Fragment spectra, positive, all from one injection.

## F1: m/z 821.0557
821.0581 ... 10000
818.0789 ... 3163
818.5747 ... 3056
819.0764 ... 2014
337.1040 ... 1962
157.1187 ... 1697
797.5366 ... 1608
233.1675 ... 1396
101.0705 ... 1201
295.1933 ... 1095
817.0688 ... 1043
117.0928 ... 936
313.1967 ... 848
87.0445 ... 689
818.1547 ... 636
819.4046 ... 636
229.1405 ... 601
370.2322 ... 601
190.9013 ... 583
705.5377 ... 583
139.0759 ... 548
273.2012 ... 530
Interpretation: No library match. Formula: undetermined. By mass alone: 139.0759 C8H11O2+, 101.0705 C4H9N2O+, 87.0445 C4H7O2+. Eluted at 9.6 min.

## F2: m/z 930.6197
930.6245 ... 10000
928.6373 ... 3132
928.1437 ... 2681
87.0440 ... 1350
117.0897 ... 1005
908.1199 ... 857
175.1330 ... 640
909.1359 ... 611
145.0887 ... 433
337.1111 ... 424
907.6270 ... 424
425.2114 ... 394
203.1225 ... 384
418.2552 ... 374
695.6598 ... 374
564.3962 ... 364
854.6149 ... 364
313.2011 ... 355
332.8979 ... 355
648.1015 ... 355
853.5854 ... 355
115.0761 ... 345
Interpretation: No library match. Formula: undetermined. By mass alone: 115.0761 C6H11O2+, 87.0440 C4H7O2+. Eluted at 9.6 min.

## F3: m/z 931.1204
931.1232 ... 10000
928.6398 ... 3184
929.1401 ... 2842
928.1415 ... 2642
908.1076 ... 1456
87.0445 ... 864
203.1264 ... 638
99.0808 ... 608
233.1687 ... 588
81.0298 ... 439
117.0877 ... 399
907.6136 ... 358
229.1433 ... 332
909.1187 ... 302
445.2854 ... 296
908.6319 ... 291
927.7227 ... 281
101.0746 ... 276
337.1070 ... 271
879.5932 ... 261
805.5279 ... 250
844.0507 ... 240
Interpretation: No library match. Formula: undetermined. By mass alone: 99.0808 C6H11O+, 87.0445 C4H7O2+. Eluted at 9.6 min.

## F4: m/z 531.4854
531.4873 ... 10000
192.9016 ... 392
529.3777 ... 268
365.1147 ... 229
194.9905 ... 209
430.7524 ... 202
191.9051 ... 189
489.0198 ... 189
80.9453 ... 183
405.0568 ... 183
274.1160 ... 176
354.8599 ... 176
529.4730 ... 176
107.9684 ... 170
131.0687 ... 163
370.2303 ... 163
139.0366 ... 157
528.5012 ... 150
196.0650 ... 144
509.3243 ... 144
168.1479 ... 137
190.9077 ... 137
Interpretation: Ion formula probably C32H64N2NaO2+. This ion alone may not settle the call. Eluted at 9.7 min.

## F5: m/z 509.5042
509.5029 ... 10000 precursor
282.2796 ... 5293 C18H36NO+
254.2454 ... 4568
283.2782 ... 1814
271.2747 ... 1582 C16H35N2O+
255.2520 ... 1505
281.2949 ... 1385 C18H37N2+
243.2389 ... 1292
299.3098 ... 1138
253.2641 ... 1112 C16H33N2+
226.2151 ... 1052 C14H28NO+
310.3115 ... 701 C20H40NO+
300.3121 ... 659
133.0884 ... 410
341.0994 ... 316
507.2651 ... 316
506.3372 ... 282
180.9191 ... 274
507.3175 ... 274
225.2346 ... 257
283.1740 ... 240
477.1121 ... 240
Interpretation: Tentatively N-[2-(tetradecanoylamino)ethyl]hexadecanamide, CCCCCCCCCCCCCCCC(=O)NCCNC(=O)CCCCCCCCCCCCC or a related isomer (C32H64N2O2, [M+H]+). A better scan would help confirm this. Estimated probability 0.61. Eluted at 9.7 min.
Possible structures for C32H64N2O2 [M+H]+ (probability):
  N-[2-(tetradecanoylamino)ethyl]hexadecanamide, CCCCCCCCCCCCCCCC(=O)NCCNC(=O)CCCCCCCCCCCCC, p=61%
  not listed, p=39%

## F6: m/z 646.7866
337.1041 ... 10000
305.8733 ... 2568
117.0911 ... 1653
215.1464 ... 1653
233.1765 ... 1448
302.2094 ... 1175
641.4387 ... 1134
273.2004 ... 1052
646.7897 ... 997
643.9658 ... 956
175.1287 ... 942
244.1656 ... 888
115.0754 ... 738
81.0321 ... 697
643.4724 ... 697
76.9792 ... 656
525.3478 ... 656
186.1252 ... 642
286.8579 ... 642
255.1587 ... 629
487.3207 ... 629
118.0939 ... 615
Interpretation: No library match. Formula: undetermined. By mass alone: 117.0911 C6H13O2+, 115.0754 C6H11O2+. Eluted at 9.7 min.

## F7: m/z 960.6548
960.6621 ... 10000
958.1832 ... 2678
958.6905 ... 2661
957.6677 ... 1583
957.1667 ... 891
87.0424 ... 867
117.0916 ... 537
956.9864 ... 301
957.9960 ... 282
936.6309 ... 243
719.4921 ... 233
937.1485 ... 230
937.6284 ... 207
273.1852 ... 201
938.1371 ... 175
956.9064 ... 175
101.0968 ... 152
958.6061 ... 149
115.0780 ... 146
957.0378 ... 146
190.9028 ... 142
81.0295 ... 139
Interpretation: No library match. Formula: undetermined. By mass alone: 117.0916 C6H13O2+, 101.0968 C6H13O+. Eluted at 9.8 min.

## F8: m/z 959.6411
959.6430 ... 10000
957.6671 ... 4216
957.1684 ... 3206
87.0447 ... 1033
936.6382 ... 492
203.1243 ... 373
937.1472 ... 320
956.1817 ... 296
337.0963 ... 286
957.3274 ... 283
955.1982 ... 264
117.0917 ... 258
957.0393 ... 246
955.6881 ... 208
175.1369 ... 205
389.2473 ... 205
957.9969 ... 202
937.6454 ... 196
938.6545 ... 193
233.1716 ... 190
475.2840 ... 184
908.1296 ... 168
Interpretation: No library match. Formula: undetermined. By mass alone: 117.0917 C6H13O2+, 87.0447 C4H7O2+. Eluted at 9.8 min.

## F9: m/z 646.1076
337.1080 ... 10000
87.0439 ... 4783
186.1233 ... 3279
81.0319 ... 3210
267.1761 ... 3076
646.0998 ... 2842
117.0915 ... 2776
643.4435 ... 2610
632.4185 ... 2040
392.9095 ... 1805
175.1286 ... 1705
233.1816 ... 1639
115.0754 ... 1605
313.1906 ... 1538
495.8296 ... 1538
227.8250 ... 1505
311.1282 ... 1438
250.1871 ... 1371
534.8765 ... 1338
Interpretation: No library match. Formula: undetermined. By mass alone: 117.0915 C6H13O2+, 115.0754 C6H11O2+, 87.0439 C4H7O2+. Eluted at 9.8 min.

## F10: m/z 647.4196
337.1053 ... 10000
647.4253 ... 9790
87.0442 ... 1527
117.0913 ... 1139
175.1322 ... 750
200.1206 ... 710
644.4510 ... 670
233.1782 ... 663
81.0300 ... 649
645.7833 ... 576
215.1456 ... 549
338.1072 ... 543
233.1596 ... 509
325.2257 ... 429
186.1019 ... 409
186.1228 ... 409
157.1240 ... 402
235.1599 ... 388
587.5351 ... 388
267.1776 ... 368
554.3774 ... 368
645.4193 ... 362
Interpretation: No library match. Formula: undetermined. By mass alone: 117.0913 C6H13O2+, 87.0442 C4H7O2+. Eluted at 9.8 min.

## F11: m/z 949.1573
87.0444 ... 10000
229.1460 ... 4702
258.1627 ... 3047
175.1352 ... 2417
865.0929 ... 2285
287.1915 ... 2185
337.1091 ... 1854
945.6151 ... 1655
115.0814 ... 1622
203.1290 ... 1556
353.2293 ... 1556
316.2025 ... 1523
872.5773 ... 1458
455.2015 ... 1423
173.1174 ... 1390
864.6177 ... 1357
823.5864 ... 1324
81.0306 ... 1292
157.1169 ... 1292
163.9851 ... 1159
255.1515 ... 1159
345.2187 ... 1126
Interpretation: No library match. Formula: undetermined. By mass alone: 173.1174 C9H17O3+, 87.0444 C4H7O2+. Eluted at 9.8 min.

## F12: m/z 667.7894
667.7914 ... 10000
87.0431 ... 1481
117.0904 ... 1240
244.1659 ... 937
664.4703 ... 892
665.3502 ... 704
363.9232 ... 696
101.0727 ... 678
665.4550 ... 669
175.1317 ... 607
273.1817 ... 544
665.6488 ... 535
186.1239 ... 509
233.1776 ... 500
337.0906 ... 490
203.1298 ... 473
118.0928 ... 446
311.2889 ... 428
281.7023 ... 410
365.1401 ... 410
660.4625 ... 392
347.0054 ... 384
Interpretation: Reads as inorganic or metal-containing ion. A better scan would help confirm this. Estimated probability 0.66. Eluted at 9.9 min.

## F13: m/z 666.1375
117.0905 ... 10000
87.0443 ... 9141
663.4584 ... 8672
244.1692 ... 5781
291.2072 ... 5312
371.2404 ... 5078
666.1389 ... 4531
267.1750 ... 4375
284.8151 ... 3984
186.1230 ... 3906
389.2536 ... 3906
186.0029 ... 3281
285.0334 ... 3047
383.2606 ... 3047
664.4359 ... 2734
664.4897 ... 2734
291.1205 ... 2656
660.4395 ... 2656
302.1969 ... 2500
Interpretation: Reads as inorganic or metal-containing ion. A better scan would help confirm this. Estimated probability 0.72. Eluted at 9.9 min.

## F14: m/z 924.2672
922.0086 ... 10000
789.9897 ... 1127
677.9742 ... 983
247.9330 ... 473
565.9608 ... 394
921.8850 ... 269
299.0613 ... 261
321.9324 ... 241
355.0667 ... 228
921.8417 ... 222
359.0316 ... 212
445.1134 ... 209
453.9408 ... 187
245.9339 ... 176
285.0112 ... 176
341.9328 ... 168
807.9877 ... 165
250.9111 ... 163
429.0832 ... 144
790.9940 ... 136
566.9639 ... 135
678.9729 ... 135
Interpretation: Reads as siloxane background ion. A better scan would help confirm this. Estimated probability 0.93. Eluted at 9.9 min.

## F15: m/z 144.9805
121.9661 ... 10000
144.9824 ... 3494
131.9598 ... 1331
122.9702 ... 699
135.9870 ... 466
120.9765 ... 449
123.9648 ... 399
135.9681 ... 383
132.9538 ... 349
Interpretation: Reads as inorganic or metal-containing ion. Estimated probability 0.80. Eluted at 9.9 min.

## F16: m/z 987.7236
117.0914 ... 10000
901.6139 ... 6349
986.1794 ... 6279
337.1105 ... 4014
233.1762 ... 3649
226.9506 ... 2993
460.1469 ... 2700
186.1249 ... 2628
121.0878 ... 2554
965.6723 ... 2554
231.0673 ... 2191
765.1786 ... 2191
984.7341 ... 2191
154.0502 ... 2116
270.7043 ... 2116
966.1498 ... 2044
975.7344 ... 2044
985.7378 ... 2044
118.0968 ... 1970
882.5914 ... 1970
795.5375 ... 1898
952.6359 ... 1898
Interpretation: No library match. Formula: undetermined. By mass alone: 154.0502 C7H8NO3+, 117.0914 C6H13O2+. Eluted at 9.9 min.

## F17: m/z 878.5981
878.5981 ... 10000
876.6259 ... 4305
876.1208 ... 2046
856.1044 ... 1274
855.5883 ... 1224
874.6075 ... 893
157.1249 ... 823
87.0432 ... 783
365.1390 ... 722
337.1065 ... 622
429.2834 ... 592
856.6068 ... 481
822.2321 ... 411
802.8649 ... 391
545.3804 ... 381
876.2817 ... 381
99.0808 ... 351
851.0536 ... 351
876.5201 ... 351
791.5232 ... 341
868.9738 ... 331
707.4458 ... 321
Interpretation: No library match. Formula: undetermined. By mass alone: 99.0808 C6H11O+, 87.0432 C4H7O2+. Eluted at 9.9 min.

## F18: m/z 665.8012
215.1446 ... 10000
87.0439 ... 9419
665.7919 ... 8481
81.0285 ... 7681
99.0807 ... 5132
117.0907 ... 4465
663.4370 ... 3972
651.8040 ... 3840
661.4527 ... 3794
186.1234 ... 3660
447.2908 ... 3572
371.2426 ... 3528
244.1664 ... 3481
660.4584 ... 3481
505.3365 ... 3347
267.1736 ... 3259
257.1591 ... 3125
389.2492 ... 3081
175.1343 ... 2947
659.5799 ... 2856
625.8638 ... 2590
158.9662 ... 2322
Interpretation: Reads as inorganic or metal-containing ion. A better scan would help confirm this. Estimated probability 0.78. Eluted at 10.0 min.

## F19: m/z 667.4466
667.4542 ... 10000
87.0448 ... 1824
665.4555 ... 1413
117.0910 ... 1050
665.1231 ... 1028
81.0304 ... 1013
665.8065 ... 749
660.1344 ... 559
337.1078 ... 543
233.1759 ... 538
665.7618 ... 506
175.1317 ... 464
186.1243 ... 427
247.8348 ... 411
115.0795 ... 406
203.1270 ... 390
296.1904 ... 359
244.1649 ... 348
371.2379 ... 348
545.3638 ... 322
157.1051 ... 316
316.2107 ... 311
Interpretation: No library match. Formula: undetermined. By mass alone: 117.0910 C6H13O2+, 87.0448 C4H7O2+. Eluted at 10.0 min.

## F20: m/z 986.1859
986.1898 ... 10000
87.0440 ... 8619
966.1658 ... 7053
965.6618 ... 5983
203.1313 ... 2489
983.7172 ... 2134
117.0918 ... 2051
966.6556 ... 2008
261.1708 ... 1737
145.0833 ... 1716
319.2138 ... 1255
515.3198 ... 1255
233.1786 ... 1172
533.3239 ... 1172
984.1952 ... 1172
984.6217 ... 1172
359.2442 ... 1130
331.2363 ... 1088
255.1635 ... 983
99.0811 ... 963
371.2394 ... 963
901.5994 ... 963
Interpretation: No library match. Formula: undetermined. By mass alone: 117.0918 C6H13O2+, 99.0811 C6H11O+, 87.0440 C4H7O2+. Eluted at 10.0 min.

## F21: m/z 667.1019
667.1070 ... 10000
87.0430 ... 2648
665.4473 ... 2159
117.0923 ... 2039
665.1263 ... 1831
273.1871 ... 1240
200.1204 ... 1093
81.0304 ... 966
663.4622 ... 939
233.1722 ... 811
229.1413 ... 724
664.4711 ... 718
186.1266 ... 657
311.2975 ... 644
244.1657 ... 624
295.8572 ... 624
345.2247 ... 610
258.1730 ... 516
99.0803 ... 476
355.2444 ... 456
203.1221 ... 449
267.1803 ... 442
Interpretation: Reads as inorganic or metal-containing ion. A better scan would help confirm this. Estimated probability 0.75. Eluted at 10.0 min.

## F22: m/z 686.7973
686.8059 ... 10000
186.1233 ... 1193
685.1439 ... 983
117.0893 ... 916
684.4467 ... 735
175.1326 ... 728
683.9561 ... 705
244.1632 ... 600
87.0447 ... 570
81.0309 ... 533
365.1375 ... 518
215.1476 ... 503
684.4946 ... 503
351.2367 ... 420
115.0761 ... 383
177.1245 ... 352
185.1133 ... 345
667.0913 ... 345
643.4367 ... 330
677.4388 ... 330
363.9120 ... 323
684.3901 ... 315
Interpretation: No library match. Formula: undetermined. By mass alone: 115.0761 C6H11O2+, 87.0447 C4H7O2+. Eluted at 10.1 min.

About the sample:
Mass spectrometer: maXis
This injection: run type: blank
Dataset: Danone fermentation study
